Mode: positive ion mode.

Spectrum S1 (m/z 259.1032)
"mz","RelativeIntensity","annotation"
"56.9776","2",""
"84.0807","56","C5H10N+"
"110.0348","21","C4H4N3O+"
"127.0613","71","C4H7N4O+"
"128.0454","30","C4H6N3O2+"
"130.0856","3",""
"144.1014","2",""
"146.0266","5",""
"154.1221","4",""
"156.0482","3",""
"156.8214","2",""
"163.1120","2",""
"195.1126","11",""
"199.1436","3",""
"213.1230","100",""
"213.1436","4",""
"217.1543","6",""
"241.1539","5",""
"242.0764","3",""
"259.1045","3","precursor"
Assignment: The ion is C9H15N4O5+. Retention time: 246 s.

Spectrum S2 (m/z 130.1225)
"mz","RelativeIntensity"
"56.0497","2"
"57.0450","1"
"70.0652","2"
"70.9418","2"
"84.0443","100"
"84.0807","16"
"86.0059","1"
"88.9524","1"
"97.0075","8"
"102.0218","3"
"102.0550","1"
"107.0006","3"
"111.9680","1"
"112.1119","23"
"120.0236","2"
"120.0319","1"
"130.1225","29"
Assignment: Ion formula probably C7H16NO+. Retention time: 249 s.

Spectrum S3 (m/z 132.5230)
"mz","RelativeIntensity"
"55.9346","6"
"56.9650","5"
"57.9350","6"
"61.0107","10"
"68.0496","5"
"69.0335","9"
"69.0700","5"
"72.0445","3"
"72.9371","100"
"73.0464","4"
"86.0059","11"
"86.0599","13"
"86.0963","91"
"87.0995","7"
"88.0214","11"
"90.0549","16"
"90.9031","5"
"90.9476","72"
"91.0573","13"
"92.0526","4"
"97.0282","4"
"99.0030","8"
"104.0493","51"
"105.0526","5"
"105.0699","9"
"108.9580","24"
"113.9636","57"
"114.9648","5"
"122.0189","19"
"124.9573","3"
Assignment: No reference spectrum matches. No formula scored well. Retention time: 257 s.

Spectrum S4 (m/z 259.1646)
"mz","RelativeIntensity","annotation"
"73.9388","2",""
"84.0806","21","C5H10N+"
"110.0350","11",""
"120.0107","3",""
"127.0612","32",""
"128.0454","13",""
"128.0704","3","C6H10NO2+"
"130.0863","7","C6H12NO2+"
"146.0268","5",""
"153.1382","3","C9H17N2+"
"154.1220","10","C9H16NO+"
"172.0959","2","C8H14NO3+"
"199.1446","12","C10H19N2O2+"
"213.0685","6",""
"213.1231","18","C10H17N2O3+"
"217.1542","7","C10H21N2O3+"
"241.1540","9","C12H21N2O3+"
"259.1645","100","precursor"
Assignment: C12H23N2O4+; most likely C12H22N2O4 as [M+H]+. No structure assigned. Likely class: Carboxylic acids and derivatives. Retention time: 257 s.
Ranked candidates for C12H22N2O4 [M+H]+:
  CC(=O)NC(CCCCNC(C)C(C)=O)C(=O)O (in silico): 5%
  CCCC(=O)NCCCCC(NC(C)=O)C(=O)O (in silico): 5%
  other: 90%

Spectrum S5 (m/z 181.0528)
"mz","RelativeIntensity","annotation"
"57.0339","9","C3H5O+"
"65.0056","6","CH5OS+"
"69.0336","100","C4H5O+"
"71.0491","21","C4H7O+"
"77.0055","74","C2H5OS+"
"81.0333","13","C5H5O+"
"87.0440","28","C4H7O2+"
"92.0793","9",""
"99.0441","31","C5H7O2+"
"117.0545","11","C5H9O3+"
"124.0503","10",""
"133.0320","17","C5H9O2S+"
"138.0661","10",""
"138.9856","11",""
"145.0319","12","C6H9O2S+"
"149.0784","12",""
"150.0627","9",""
"163.0415","33","C6H11O3S+"
"166.0819","7",""
"181.0528","84","precursor"
Assignment: Ion formula probably C6H13O4S+. Retention time: 260 s.

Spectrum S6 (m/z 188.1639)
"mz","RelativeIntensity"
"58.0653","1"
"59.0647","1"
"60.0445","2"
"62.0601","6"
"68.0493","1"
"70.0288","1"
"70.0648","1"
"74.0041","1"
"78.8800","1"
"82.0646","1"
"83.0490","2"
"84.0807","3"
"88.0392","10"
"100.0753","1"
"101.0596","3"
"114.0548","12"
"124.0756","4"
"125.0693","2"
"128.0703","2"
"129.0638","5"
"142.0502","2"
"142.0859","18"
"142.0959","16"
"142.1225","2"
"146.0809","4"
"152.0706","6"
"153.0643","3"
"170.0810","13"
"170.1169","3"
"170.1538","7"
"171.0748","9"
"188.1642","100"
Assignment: Ion formula probably C10H22NO2+. Retention time: 263 s.

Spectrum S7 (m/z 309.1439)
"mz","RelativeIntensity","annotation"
"65.9895","1",""
"72.0398","1",""
"85.0286","2",""
"97.0652","2",""
"126.8803","2",""
"132.9583","3",""
"158.9734","4",""
"160.9530","6",""
"160.9885","2",""
"170.9726","2",""
"174.9682","4",""
"177.1020","100","C10H13N2O+"
"178.9633","3",""
"181.0107","2",""
"186.9688","22",""
"198.9686","15",""
"199.0211","13",""
"202.9998","4",""
"204.9792","4",""
"216.9791","9",""
"220.9738","7",""
"234.9893","4",""
"244.9743","4",""
"262.9854","4",""
"263.0207","5",""
"281.0313","4",""
Assignment: C15H21N2O5+; most likely C15H20N2O5 as [M+H]+. No structure assigned. Retention time: 265 s.

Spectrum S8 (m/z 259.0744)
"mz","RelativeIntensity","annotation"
"74.0060","2",""
"84.0806","4","C5H10N+"
"100.0214","8","C4H6NS+"
"110.0348","4",""
"120.0112","5","C3H6NO2S+"
"127.0613","12",""
"128.0456","5",""
"130.0856","2",""
"146.0269","100","C5H8NO2S+"
"213.0690","28","C9H13N2O2S+"
"213.1230","7",""
"217.0189","3",""
"259.0748","44","precursor"
Assignment: Ion formula probably C10H15N2O4S+. Retention time: 265 s.

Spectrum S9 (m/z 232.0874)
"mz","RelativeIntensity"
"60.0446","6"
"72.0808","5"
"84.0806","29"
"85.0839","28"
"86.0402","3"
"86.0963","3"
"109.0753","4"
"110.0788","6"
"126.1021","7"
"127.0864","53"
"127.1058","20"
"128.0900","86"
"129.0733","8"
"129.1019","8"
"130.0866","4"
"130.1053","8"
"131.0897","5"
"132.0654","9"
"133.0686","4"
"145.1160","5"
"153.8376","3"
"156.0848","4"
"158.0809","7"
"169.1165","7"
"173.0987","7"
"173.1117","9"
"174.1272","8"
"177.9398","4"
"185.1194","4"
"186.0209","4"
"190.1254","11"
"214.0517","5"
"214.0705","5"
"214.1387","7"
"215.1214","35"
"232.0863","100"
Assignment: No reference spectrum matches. No formula scored well. Fragments with one fitting formula: 158.0809 C7H12NO3+, 129.1019 C6H13N2O+, 127.0864 C6H11N2O+, 126.1021 C6H12N3+. Retention time: 268 s.

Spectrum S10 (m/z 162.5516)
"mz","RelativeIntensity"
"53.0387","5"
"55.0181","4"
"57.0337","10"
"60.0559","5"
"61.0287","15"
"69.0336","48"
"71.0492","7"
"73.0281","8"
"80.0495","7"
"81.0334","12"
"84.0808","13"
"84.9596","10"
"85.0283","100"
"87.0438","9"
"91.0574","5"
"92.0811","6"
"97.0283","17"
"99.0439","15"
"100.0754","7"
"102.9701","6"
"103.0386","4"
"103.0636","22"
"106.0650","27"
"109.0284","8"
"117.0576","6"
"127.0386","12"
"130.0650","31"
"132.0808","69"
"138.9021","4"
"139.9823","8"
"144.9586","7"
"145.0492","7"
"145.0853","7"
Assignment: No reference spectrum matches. No formula scored well. Retention time: 270 s.

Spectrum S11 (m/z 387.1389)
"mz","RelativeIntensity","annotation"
"69.0336","4",""
"84.0806","3",""
"85.0283","21","C4H5O2+"
"92.0818","3",""
"97.0280","6","C5H5O2+"
"109.0281","3",""
"110.0600","36","C6H8NO+"
"127.0387","9","C6H7O3+"
"129.1017","13","C6H13N2O+"
"145.0492","9","C6H9O4+"
"152.0702","14","C8H10NO2+"
"162.0546","14","C9H8NO2+"
"166.0493","14","C8H8NO3+"
"190.0495","7","C10H8NO3+"
"208.0601","100","C10H10NO4+"
"222.1234","3",""
"225.0871","16","C10H13N2O4+"
"240.1335","7",""
"247.1735","2",""
"338.7069","3",""
"370.1126","10","C16H20NO9+"
"387.1406","4","precursor"
Assignment: [M+H]+ of C16H22N2O9; a weak lead is 3-Hydroxykynurenine glucoside, Nc1c(OC2OC(CO)C(O)C(O)C2O)cccc1C(=O)CC(N)C(=O)O or something close to it. Retention time: 271 s.
Ranked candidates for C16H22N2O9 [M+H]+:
  3-Hydroxykynurenine glucoside, Nc1c(OC2OC(CO)C(O)C(O)C2O)cccc1C(=O)CC(N)C(=O)O: 35%
  other: 65%

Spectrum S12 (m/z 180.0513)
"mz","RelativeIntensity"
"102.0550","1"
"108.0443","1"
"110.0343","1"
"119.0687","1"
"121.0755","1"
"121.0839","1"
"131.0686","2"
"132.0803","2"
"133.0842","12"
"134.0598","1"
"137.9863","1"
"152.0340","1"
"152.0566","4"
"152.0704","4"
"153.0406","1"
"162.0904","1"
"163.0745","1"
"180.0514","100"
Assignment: The ion is C6H6N5O2+. Another ion of the same compound would help confirm this. Retention time: 277 s.

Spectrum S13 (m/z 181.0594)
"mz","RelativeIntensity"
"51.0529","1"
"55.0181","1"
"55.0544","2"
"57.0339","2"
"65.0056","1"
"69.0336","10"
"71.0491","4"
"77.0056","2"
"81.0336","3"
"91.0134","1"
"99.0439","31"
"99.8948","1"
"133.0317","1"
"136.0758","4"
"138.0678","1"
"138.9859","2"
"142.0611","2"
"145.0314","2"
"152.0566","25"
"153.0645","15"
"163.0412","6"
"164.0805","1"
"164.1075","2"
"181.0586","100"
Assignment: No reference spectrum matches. No formula scored well. Losses from the precursor: CO to 153.0645. Fragments with one fitting formula: 99.0439 C5H7O2+, 81.0336 C5H5O+, 71.0491 C4H7O+, 69.0336 C4H5O+, 57.0339 C3H5O+, 55.0544 C4H7+. Retention time: 278 s.

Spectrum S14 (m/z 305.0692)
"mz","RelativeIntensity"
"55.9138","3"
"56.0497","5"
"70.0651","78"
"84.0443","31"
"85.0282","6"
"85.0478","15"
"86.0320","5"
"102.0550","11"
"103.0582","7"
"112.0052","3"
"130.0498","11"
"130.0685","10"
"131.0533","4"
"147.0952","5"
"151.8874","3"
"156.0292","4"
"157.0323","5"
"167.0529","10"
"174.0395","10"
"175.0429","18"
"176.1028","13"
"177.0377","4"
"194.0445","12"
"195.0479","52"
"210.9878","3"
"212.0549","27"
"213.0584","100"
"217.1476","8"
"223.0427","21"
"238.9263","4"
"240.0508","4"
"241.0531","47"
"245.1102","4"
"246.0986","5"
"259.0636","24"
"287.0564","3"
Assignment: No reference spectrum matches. No formula scored well. Losses from the precursor: CH2O2 to 259.0636, CH2O2 + H2O to 241.0531. Fragments with one fitting formula: 102.0550 C4H8NO2+, 85.0282 C4H5O2+, 84.0443 C4H6NO+, 70.0651 C4H8N+. Retention time: 279 s.

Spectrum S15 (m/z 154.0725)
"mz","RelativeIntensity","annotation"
"55.9346","6",""
"56.9891","3",""
"68.9639","4",""
"86.0349","7",""
"97.0512","4",""
"108.0810","7",""
"109.0503","4","C4H5N4+"
"109.9585","7",""
"113.0454","7",""
"125.9613","6",""
"126.0772","26",""
"126.0912","4",""
"127.0612","5","C4H7N4O+"
"135.9455","7",""
"136.0755","12",""
"137.0458","10","C5H5N4O+"
"137.0598","8",""
"154.0722","100","precursor"
Assignment: C5H8N5O+; most likely C5H7N5O as [M+H]+. No structure assigned. Retention time: 283 s.
Ranked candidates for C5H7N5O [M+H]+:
  2,4-diamino-5-(methylideneamino)-1H-pyrimidin-6-one, C=Nc1c(N)nc(N)[nH]c1=O: 10%
  2-amino-1,7,8,9-tetrahydropurin-6-one, Nc1nc2c(c(=O)[nH]1)NCN2: 3%
  other: 87%

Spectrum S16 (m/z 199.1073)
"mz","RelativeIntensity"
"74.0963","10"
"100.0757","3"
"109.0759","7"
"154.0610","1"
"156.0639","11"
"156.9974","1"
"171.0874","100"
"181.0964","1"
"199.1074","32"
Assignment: Ion formula probably C9H15N2O3+. Another ion of the same compound would help confirm this. Retention time: 286 s.

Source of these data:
Organism or sample type: Homo sapiens
Material: urine
Method: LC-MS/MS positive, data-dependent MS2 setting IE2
Treatment: smokers
Project: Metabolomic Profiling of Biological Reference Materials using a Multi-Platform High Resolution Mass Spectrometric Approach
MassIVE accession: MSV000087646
